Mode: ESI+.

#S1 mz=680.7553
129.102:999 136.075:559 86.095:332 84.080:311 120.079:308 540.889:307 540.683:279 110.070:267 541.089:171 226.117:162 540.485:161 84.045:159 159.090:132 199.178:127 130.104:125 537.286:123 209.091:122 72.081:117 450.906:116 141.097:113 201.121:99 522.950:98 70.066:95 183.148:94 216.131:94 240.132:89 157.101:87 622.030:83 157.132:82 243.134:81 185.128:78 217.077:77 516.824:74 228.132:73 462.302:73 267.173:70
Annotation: By mass alone: 157.101 C12H13+, 110.070 C5H8N3+, 84.080 C5H10N+, 72.081 C4H10N+. Commonly read as 110.070 (histidine immonium), 84.080 (lysine or pipecolate immonium), though other structures fit. Formula: undetermined. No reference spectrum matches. Eluted at 252 s.

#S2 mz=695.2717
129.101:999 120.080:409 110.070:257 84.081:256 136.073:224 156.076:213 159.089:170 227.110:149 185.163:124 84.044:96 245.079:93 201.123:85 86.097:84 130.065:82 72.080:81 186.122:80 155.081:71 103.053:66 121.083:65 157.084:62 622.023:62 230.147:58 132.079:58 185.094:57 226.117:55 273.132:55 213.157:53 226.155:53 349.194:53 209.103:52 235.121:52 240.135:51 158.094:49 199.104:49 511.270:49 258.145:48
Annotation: By mass alone: 156.076 C6H10N3O2+, 130.065 C9H8N+, 103.053 C8H7+, 86.097 C5H12N+, 84.081 C5H10N+, 84.044 C4H6NO+, 72.080 C4H10N+. Commonly read as 84.081 (lysine or pipecolate immonium), though other structures fit. Formula: undetermined. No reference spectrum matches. Eluted at 238 s.

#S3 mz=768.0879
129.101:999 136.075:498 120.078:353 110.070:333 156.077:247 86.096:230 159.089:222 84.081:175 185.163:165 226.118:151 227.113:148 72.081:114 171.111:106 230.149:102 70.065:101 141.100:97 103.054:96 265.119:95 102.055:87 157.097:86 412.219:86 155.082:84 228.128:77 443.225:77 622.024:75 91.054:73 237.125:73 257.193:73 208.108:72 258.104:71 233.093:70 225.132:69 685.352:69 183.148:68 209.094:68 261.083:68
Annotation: By mass alone: 136.075 C8H10NO+, 110.070 C5H8N3+, 103.054 C8H7+, 102.055 C4H8NO2+, 91.054 C7H7+, 86.096 C5H12N+, 84.081 C5H10N+, 70.065 C4H8N+. Commonly read as 136.075 (tyrosine immonium), 110.070 (histidine immonium), 86.096 (leucine or isoleucine immonium), though other structures fit. Formula: undetermined. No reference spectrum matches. Eluted at 237 s.

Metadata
Source: Homo sapiens
Acquired on: impact
Material: intestinal biopsy
Clinical group: inflammatory bowel disease
